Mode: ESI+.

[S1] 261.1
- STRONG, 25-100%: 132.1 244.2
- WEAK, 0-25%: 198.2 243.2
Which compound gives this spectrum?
Likely formula C11H20N2O5 ([M+H]+, ion C11H21N2O5+). This scan alone may not settle the call. Confidence 0.89. RT = 1034 s Energy setting: 35.
Ranked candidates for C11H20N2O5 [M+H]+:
  gamma-Glutamylleucine, CC(C)CC(NC(=O)CCC(N)C(=O)O)C(=O)O: 0.10
  other: 0.90

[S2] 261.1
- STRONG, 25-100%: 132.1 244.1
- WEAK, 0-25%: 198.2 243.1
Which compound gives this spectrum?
The ion is C11H21N2O5+. This scan alone may not settle the call. RT = 1040 s Energy setting: 35.

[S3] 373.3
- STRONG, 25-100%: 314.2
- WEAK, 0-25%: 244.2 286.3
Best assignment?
Ion formula probably C22H37N4O+. This scan alone may not settle the call. RT = 1042 s Energy setting: 35.

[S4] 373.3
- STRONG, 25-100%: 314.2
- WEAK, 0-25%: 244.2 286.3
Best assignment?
Ion formula probably C22H37N4O+. This scan alone may not settle the call. Confidence 0.85. RT = 1053 s Energy setting: 35.

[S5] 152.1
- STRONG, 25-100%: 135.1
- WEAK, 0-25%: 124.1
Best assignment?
Ion formula probably C6H18NO3+. This ion alone may not settle the call. RT = 1055 s Energy setting: 35.

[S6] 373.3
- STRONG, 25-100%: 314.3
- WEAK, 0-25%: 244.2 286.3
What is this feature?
Ion formula probably C22H37N4O+. This scan alone may not settle the call. Confidence 0.85. RT = 1056 s Energy setting: 35.

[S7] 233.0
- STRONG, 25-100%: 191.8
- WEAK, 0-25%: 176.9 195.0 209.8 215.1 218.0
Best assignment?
Likely inorganic or metal-containing ion. Confidence 0.65. RT = 1058 s Energy setting: 35.

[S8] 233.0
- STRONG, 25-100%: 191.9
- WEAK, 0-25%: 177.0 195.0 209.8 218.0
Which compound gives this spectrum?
Likely inorganic or metal-containing ion. Confidence 0.65. RT = 1060 s Energy setting: 35.

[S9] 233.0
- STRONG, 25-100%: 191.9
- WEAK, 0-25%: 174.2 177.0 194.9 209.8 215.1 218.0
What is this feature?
Likely inorganic or metal-containing ion. This scan alone may not settle the call. Confidence 0.78. RT = 1063 s Energy setting: 35.

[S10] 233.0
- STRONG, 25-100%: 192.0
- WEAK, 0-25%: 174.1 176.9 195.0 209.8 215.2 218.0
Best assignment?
Likely inorganic or metal-containing ion. This scan alone may not settle the call. Confidence 0.78. RT = 1065 s Energy setting: 35.

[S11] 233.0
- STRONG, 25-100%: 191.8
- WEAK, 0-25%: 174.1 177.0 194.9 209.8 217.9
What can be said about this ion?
Likely inorganic or metal-containing ion. This scan alone may not settle the call. Confidence 0.78. RT = 1071 s Energy setting: 35.

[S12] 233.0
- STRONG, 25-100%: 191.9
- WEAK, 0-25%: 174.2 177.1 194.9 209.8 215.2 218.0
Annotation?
Likely inorganic or metal-containing ion. Confidence 0.65. RT = 1073 s Energy setting: 35.

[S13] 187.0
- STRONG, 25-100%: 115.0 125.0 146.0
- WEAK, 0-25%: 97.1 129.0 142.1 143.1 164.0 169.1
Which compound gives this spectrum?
Likely inorganic or metal-containing ion. This scan alone may not settle the call. Confidence 0.78. RT = 1078 s Energy setting: 35.

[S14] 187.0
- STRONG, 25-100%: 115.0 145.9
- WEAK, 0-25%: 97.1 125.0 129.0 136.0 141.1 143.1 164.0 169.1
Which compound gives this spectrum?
Likely inorganic or metal-containing ion. This scan alone may not settle the call. Confidence 0.78. RT = 1081 s Energy setting: 35.

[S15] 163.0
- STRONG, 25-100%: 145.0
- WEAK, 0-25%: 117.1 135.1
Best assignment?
The ion is C9H7O3+. This scan alone may not settle the call. RT = 1091 s Energy setting: 35.

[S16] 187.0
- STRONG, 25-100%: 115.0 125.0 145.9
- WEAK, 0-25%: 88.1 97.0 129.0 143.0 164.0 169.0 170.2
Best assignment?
Likely inorganic or metal-containing ion. This scan alone may not settle the call. Confidence 0.78. RT = 1094 s Energy setting: 35.

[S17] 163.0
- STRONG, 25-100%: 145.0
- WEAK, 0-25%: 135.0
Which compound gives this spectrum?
The ion is C9H7O3+. This scan alone may not settle the call. RT = 1097 s Energy setting: 35.

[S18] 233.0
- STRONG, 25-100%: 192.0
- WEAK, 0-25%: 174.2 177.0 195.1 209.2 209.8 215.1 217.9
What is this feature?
Likely inorganic or metal-containing ion. This scan alone may not settle the call. Confidence 0.78. RT = 1113 s Energy setting: 35.

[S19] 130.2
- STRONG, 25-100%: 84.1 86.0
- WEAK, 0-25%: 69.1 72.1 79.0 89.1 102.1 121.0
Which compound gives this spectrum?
Ion formula probably C8H20N+. RT = 1127 s Energy setting: 35.

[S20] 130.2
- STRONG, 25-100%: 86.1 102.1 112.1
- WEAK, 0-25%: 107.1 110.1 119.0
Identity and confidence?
Ion formula probably C8H20N+. RT = 1129 s Energy setting: 35.

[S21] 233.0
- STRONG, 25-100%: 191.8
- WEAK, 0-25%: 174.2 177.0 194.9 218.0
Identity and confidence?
Likely inorganic or metal-containing ion. Confidence 0.65. RT = 1129 s Energy setting: 35.

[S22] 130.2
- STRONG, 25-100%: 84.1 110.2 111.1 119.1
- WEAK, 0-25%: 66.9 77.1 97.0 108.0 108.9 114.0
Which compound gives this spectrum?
Ion formula probably C8H20N+. RT = 1130 s Energy setting: 35.

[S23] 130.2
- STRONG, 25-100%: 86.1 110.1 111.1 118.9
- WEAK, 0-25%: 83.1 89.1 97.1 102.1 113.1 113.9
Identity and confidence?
Ion formula probably C8H20N+. RT = 1133 s Energy setting: 35.

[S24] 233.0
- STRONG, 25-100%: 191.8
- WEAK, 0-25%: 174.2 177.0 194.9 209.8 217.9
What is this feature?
Likely inorganic or metal-containing ion. This scan alone may not settle the call. Confidence 0.78. RT = 1133 s Energy setting: 35.

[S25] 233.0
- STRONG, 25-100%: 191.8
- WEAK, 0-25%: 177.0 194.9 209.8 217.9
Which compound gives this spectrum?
Likely inorganic or metal-containing ion. Confidence 0.80. RT = 1136 s Energy setting: 35.

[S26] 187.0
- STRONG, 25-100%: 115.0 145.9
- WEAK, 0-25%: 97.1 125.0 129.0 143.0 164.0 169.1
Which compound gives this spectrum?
Likely inorganic or metal-containing ion. This scan alone may not settle the call. Confidence 0.78. RT = 1137 s Energy setting: 35.

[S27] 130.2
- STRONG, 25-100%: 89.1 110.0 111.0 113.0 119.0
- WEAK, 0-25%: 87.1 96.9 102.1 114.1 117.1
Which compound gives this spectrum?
Ion formula probably C8H20N+. RT = 1138 s Energy setting: 35.

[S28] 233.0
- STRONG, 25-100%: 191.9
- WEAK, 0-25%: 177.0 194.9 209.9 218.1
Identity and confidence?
Likely inorganic or metal-containing ion. This scan alone may not settle the call. Confidence 0.78. RT = 1138 s Energy setting: 35.

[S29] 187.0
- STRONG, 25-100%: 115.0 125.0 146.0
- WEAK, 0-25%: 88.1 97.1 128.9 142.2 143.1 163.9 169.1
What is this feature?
Likely inorganic or metal-containing ion. This scan alone may not settle the call. Confidence 0.78. RT = 1139 s Energy setting: 35.

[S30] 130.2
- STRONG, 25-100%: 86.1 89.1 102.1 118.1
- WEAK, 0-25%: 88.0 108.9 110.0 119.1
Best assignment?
Ion formula probably C8H20N+. RT = 1141 s Energy setting: 35.

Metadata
Listed for the study as a whole: Physcomitrium patens, blank sample
Acquired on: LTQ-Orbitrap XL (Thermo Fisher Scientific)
Sample: organism: Physcomitrium patens; treatment: control; strain: Gransden; tissue: gametophore
Project: Physcomitrella patens metabolite analysis using stable isotopes
